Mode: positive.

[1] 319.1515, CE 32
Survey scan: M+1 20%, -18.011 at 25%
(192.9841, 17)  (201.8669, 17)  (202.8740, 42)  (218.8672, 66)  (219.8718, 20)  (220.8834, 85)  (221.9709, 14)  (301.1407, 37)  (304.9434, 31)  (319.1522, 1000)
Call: Best ion formula, uncertain: C16H24NaO5+. A better scan would help confirm this. Elutes at 8.4 min.

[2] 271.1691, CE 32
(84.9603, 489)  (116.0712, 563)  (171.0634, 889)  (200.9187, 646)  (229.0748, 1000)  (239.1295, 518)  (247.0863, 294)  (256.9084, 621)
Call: Best ion formula, uncertain: C18H23O2+. A better scan would help confirm this. Much of the strong signal is not assigned to this ion. Elutes at 8.4 min.

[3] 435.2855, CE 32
(58.0165, 38)  (84.0812, 121) [C5H10N+]  (110.0718, 50)  (335.1966, 94) [C18H27N2O4+]  (390.2626, 142)  (417.2550, 51)  (435.2844, 1000) [precursor]
Call: Best ion formula, uncertain: C24H39N2O5+. Another ion of the same compound would help confirm this. Confidence 0.58. Elutes at 8.4 min.

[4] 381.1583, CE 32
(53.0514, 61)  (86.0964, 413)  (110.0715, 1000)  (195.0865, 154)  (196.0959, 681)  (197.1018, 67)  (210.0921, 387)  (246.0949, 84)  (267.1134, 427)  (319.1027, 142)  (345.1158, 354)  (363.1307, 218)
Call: Small ions: 110.0715 C5H8N3+, 86.0964 C5H12N+. Possible markers: 110.0715 (histidine immonium), 86.0964 (leucine or isoleucine immonium). The spectrum may be mixed. Elutes at 8.4 min.

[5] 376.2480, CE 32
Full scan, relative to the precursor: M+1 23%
(70.0652, 57) [C4H8N+]  (85.0279, 29) [C4H5O2+]  (110.0721, 22)  (116.0705, 130) [C5H10NO2+]  (117.0737, 65)  (118.0748, 38)  (120.0808, 55) [C8H10N+]  (124.0759, 24) [C7H10NO+]  (125.0829, 16)  (151.0988, 58) [C9H13NO+•]  (164.1069, 98) [C10H14NO+]  (176.1082, 36)  (177.1144, 21)  (190.1233, 28) [C12H16NO+]  (191.1320, 22)  (204.1377, 35) [C13H18NO+]  (206.1566, 18)  (225.8238, 16)  (229.1569, 32)  (249.1728, 59) [C15H23NO2+•]  (376.2493, 1000) [precursor]
Call: Ion formula C22H34NO4+; adduct and structure open. A better scan would help confirm this. Confidence 0.98. Elutes at 8.5 min.

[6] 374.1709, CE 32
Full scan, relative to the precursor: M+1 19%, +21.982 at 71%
(70.0653, 162) [C4H8N+]  (84.0445, 39)  (116.0707, 1000) [C5H10NO2+]  (120.0809, 202) [C8H10N+]  (186.0910, 31)  (231.1131, 201) [C13H15N2O2+]
Call: Tentatively O=C1CCC(C(=O)NC(Cc2ccccc2)C(=O)N2CCCC2C(=O)O)N1 or a related isomer (C19H23N3O5, [M+H]+). Confidence 0.62. Elutes at 8.5 min.
Ranked candidates: O=C1CCC(C(=O)NC(Cc2ccccc2)C(=O)N2CCCC2C(=O)O)N1 as [M+H]+: 0.62 | Glu-Phe-Pro, NC(CCC(=O)O)C(=O)NC(Cc1ccccc1)C(=O)N1CCCC1C(=O)O as [M+H-H2O]+: 0.08 | not listed: 0.30

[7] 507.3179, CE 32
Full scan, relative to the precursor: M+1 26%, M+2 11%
(70.0651, 62) [C4H8N+]  (72.0810, 23) [C4H10N+]  (74.0600, 23) [C3H8NO+]  (86.0964, 27) [C5H12N+]  (93.0696, 18) [C7H9+]  (110.0717, 51) [C5H8N3+]  (112.0869, 42) [C5H10N3+]  (116.0708, 35) [C5H10NO2+]  (157.1038, 27)  (158.0928, 123) [C6H12N3O2+]  (175.1183, 97) [C6H15N4O2+]  (185.0969, 17) [C13H13O+]  (191.1064, 18) [C12H15O2+]  (201.1283, 24) [C14H17O+]  (213.1273, 19) [C15H17O+]  (279.1758, 21)  (297.1856, 41) [C20H25O2+]  (315.1948, 60) [C20H27O3+]  (429.2784, 22)  (472.2786, 39)  (489.3078, 82) [C26H41N4O5+ loss of H2O]  (507.3192, 1000) [precursor]
Call: Likely formula C26H42N4O6 ([M+H]+, ion C26H43N4O6+). Confidence 0.80. Elutes at 8.5 min.

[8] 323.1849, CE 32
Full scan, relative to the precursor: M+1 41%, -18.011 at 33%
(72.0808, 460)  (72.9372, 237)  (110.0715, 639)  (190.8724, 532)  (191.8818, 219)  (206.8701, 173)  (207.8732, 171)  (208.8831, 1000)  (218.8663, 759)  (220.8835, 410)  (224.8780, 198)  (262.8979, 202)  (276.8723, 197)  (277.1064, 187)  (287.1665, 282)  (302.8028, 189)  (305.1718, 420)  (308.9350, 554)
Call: Small ions: 110.0715 C5H8N3+, 72.0808 C4H10N+. Possible markers: 110.0715 (histidine immonium). Elutes at 8.5 min.

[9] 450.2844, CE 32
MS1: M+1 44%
(50.0288, 35)  (50.0333, 28)  (72.0818, 30) [C4H10N+]  (81.0703, 64) [C6H9+]  (86.0961, 46) [C5H12N+]  (107.0719, 32)  (132.0804, 28) [C9H10N+]  (162.1290, 99)  (206.1176, 41) [C12H16NO2+]  (207.1249, 74) [C12H17NO2+•]  (274.8112, 35)  (288.1972, 73)  (298.7806, 28)  (334.2024, 328) [C19H28NO4+]  (432.2754, 77) [C25H38NO5+ loss of H2O]  (450.2864, 1000) [precursor]
Call: Best ion formula, uncertain: C25H40NO6+. Confidence 0.83. Elutes at 8.5 min.

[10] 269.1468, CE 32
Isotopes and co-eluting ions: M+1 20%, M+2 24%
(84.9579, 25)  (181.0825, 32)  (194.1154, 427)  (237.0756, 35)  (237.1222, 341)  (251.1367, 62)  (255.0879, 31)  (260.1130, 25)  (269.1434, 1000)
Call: Precursor loses H2O to 251.1367, C2H5NO2 to 194.1154. Elutes at 8.5 min.

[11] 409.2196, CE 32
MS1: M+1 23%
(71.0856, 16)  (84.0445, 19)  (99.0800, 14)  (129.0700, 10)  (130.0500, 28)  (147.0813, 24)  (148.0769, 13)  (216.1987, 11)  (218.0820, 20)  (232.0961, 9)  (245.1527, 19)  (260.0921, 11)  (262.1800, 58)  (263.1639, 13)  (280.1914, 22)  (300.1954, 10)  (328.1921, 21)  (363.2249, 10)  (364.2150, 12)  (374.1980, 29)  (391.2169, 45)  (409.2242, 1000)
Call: Small ions: 130.0500 C5H8NO3+, 129.0700 C10H9+, 84.0445 C4H6NO+, 71.0856 C5H11+. Possible markers: 84.0445 (glutamate or glutamine fragment). Elutes at 8.5 min.

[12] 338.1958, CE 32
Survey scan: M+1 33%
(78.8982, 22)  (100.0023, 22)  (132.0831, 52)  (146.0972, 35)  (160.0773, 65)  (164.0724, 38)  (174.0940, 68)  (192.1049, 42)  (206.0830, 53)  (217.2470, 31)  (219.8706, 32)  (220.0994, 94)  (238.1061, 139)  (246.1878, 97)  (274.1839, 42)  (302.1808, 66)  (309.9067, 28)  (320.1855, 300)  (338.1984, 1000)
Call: Ion formula C18H28NO5+; adduct and structure open. A better scan would help confirm this. Elutes at 8.5 min.

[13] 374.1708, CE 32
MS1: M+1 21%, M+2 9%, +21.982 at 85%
(70.0653, 169) [C4H8N+]  (84.0443, 49) [C4H6NO+]  (116.0707, 1000) [C5H10NO2+]  (120.0810, 221) [C8H10N+]  (186.0914, 34)  (231.1127, 204) [C13H15N2O2+]
Call: Tentatively O=C1CCC(C(=O)NC(Cc2ccccc2)C(=O)N2CCCC2C(=O)O)N1 or a related isomer (C19H23N3O5, [M+H]+). Confidence 0.62. Elutes at 8.5 min.
Ranked candidates: O=C1CCC(C(=O)NC(Cc2ccccc2)C(=O)N2CCCC2C(=O)O)N1 as [M+H]+: 0.62 | Glu-Phe-Pro, NC(CCC(=O)O)C(=O)NC(Cc1ccccc1)C(=O)N1CCCC1C(=O)O as [M+H-H2O]+: 0.08 | not listed: 0.30

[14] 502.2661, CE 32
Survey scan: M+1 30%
(152.0568, 1000) [C5H6N5O+]  (484.2446, 33)
Call: Best ion formula, uncertain: C25H36N5O6+. Confidence 0.66. Elutes at 8.5 min.
Ranked candidates for C25H35N5O6 [M+H]+: O=C(CCCC=CCC1C(=O)CC(O)C1C=CC(O)CCCCCO)Nc1nc2[nH]cnc2c(=O)[nH]1 (in silico): 0.12 | not listed: 0.88

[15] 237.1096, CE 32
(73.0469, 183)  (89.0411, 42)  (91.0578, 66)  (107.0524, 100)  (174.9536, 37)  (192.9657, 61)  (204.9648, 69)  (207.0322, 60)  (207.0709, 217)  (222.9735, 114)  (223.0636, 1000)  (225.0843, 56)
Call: Likely siloxane background ion. Confidence 0.95. The spectrum may be mixed. Elutes at 8.5 min.

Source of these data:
MS platform: Thermo Q Exactive HF-X Orbitrap
Run type: pooled QC
Run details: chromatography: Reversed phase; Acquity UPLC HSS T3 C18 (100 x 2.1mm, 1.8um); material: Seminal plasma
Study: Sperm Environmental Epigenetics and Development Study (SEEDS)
